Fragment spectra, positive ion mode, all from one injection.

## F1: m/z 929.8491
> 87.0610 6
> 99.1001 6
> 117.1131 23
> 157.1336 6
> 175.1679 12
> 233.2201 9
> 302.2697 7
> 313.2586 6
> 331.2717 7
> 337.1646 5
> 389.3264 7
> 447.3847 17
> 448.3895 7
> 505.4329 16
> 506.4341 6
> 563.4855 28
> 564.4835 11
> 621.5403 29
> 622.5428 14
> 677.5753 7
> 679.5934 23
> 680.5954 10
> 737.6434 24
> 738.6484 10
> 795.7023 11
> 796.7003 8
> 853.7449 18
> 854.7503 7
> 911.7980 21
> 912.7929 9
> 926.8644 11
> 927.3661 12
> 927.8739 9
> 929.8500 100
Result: By mass alone: 157.1336 C8H17N2O+, 117.1131 C4H13N4+. Formula: undetermined. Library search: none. tR 573 s.

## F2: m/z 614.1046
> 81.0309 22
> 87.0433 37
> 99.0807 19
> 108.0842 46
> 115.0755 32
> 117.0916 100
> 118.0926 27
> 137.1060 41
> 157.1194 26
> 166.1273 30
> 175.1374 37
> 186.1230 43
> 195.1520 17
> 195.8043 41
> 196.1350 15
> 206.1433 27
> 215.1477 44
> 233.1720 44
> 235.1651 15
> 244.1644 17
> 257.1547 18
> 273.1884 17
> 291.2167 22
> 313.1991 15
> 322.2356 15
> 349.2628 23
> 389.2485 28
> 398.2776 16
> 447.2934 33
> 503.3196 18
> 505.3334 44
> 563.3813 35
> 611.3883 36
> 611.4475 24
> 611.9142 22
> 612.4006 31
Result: By mass alone: 117.0916 C6H13O2+, 115.0755 C6H11O2+, 99.0807 C6H11O+, 87.0433 C4H7O2+. Formula: undetermined. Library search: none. tR 572 s.

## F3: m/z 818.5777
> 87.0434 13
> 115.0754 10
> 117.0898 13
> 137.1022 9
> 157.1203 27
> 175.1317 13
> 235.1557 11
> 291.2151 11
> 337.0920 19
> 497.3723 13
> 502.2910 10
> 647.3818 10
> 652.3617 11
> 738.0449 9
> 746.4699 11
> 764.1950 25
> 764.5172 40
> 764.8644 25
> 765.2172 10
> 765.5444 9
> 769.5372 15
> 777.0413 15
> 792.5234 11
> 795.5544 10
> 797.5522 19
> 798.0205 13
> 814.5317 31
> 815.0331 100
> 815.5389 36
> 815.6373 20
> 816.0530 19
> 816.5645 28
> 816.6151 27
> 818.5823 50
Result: By mass alone: 115.0754 C6H11O2+, 87.0434 C4H7O2+. Formula: undetermined. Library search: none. tR 576 s.

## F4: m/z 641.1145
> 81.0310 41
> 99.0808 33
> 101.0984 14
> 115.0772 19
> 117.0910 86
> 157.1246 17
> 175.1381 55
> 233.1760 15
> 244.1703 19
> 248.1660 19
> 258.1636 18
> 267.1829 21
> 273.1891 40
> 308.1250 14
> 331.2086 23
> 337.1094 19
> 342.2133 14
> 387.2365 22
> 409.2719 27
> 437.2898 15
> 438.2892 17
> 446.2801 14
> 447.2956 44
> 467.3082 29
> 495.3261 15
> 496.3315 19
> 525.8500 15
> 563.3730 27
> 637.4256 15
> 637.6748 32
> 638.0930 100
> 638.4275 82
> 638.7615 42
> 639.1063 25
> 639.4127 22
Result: Tentative composition C30H25O16+. This scan alone may not settle the call. Some main peaks are unassigned, so the spectrum may be mixed. tR 582 s.

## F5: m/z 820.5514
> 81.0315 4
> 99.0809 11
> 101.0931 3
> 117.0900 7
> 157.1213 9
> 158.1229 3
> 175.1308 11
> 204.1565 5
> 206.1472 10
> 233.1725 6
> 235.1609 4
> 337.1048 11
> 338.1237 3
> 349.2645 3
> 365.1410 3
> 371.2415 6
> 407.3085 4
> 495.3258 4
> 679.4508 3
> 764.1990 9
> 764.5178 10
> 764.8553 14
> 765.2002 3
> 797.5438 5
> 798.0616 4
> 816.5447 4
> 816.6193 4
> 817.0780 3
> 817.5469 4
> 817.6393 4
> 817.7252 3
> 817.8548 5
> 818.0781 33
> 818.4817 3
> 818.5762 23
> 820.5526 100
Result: By mass alone: 99.0809 C6H11O+. Formula: undetermined. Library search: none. tR 576 s.

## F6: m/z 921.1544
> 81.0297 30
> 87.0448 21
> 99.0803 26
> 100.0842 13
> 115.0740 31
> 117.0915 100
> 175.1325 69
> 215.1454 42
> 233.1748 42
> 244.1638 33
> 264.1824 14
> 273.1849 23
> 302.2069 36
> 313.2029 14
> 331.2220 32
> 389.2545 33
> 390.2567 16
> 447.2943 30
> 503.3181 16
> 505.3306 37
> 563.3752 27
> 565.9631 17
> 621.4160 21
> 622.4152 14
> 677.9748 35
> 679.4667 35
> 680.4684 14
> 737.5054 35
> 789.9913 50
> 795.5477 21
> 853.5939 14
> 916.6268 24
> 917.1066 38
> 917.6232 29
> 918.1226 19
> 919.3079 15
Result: By mass alone: 117.0915 C6H13O2+, 87.0448 C4H7O2+. Formula: undetermined. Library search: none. tR 570 s.

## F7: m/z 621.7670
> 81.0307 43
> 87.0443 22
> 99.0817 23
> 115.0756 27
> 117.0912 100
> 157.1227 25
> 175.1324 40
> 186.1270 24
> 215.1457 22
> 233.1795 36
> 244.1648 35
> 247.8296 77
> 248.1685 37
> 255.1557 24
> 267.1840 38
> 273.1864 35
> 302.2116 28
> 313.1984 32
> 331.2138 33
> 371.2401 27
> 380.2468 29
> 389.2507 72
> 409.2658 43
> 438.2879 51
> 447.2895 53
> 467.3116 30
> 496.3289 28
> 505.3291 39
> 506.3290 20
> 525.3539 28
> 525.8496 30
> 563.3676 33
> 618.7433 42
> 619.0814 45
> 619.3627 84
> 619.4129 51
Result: By mass alone: 157.1227 C9H17O2+, 117.0912 C6H13O2+, 115.0756 C6H11O2+, 87.0443 C4H7O2+. Formula: undetermined. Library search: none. tR 572 s.

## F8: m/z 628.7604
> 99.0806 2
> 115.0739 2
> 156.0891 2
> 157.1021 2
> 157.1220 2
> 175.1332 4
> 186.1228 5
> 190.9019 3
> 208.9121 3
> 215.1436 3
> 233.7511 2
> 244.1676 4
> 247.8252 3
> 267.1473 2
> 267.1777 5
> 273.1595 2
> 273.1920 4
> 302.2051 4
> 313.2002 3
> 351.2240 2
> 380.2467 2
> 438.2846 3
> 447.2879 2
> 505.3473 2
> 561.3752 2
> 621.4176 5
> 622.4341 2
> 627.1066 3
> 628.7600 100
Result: Reads as inorganic or metal-containing ion. This scan alone may not settle the call. tR 569 s.

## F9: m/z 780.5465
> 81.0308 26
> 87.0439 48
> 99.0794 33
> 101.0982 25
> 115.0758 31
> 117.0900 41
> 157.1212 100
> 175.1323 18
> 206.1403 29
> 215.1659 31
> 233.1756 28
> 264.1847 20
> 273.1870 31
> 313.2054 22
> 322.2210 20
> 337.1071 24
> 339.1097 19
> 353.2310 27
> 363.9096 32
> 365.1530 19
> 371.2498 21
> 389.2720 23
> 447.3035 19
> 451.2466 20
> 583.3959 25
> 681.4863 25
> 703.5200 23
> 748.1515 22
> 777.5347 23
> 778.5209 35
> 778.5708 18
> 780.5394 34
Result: By mass alone: 115.0758 C6H11O2+, 87.0439 C4H7O2+. Formula: undetermined. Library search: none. tR 566 s.

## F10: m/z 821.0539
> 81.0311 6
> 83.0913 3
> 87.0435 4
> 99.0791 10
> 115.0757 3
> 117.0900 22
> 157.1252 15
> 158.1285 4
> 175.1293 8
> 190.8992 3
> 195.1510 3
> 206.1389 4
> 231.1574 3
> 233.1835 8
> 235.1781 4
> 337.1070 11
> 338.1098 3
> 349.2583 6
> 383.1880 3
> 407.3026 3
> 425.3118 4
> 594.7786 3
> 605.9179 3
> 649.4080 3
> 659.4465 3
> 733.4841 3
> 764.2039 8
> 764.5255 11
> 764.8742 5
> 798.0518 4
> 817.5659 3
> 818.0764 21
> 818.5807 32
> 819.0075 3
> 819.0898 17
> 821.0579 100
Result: By mass alone: 115.0757 C6H11O2+, 87.0435 C4H7O2+. Formula: undetermined. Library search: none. tR 577 s.

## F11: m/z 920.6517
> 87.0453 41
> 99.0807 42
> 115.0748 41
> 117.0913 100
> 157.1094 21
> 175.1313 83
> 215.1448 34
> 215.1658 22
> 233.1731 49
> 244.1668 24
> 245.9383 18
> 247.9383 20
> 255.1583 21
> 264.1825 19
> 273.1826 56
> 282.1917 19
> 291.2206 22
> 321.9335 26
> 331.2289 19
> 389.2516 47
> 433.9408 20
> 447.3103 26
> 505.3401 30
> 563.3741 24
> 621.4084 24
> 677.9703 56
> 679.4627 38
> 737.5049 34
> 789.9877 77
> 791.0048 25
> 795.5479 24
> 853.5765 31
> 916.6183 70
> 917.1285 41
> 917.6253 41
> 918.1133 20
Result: By mass alone: 117.0913 C6H13O2+, 99.0807 C6H11O+. Formula: undetermined. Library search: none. tR 568 s.

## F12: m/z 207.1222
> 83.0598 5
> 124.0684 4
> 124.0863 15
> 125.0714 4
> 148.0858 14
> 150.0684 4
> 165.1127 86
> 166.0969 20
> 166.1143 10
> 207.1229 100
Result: Likely formula C10H14N4O ([M+H]+, ion C10H15N4O+). tR 577 s.
Peaks:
  207.1229 precursor
  166.0969 C8H12N3O+ (loss of C2H3N)
  165.1127 C8H13N4+ (loss of C2H2O)
  148.0858 C8H10N3+ (loss of C2H5NO)
  125.0714 C6H9N2O+ (loss of C4H6N2)
  124.0863 C6H10N3+ (loss of C4H5NO)
  83.0598 C4H7N2+

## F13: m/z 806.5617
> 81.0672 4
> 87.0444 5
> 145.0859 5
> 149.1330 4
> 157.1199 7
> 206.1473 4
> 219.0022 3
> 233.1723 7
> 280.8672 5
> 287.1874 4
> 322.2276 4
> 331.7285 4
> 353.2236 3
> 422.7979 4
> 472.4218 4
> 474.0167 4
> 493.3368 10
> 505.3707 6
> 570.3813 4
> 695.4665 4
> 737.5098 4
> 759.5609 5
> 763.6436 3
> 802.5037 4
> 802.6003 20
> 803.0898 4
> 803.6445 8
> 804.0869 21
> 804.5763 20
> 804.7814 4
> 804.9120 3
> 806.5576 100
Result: By mass alone: 149.1330 C11H17+, 145.0859 C7H13O3+, 87.0444 C4H7O2+. Formula: undetermined. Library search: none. tR 567 s.

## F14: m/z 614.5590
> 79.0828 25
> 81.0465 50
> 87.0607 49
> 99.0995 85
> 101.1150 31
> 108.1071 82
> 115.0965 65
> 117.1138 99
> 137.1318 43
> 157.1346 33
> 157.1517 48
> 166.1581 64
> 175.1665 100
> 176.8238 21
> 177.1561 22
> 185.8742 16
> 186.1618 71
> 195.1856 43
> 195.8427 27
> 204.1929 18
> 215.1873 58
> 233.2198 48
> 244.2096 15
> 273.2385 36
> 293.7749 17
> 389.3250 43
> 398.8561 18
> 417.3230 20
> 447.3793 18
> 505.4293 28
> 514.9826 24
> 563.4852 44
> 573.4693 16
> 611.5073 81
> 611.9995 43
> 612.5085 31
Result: By mass alone: 166.1581 C11H20N+, 137.1318 C10H17+, 117.1138 C4H13N4+. Formula: undetermined. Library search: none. tR 573 s.

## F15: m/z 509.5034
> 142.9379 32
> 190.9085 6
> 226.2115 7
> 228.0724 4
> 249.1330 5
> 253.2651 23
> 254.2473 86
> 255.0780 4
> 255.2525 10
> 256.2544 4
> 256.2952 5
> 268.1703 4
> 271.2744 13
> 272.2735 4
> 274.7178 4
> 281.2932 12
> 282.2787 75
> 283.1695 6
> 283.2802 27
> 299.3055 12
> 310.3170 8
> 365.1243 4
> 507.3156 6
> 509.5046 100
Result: [M+H]+ of C32H64N2O2; a weak lead is N-[2-(tetradecanoylamino)ethyl]hexadecanamide, CCCCCCCCCCCCCCCC(=O)NCCNC(=O)CCCCCCCCCCCCC or something close to it. This scan alone may not settle the call. tR 580 s.
Candidates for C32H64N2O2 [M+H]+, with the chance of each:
  N-[2-(tetradecanoylamino)ethyl]hexadecanamide, CCCCCCCCCCCCCCCC(=O)NCCNC(=O)CCCCCCCCCCCCC 0.61
  other 0.39
Peaks:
  509.5046 precursor
  299.3055 C18H39N2O+
  282.2787 C18H36NO+
  281.2932 C18H37N2+
  271.2744 C16H35N2O+
  254.2473 C16H32NO+

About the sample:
Sample origin: Homo sapiens
Instrument: maXis
Material: feces
Title: Danone fermentation study
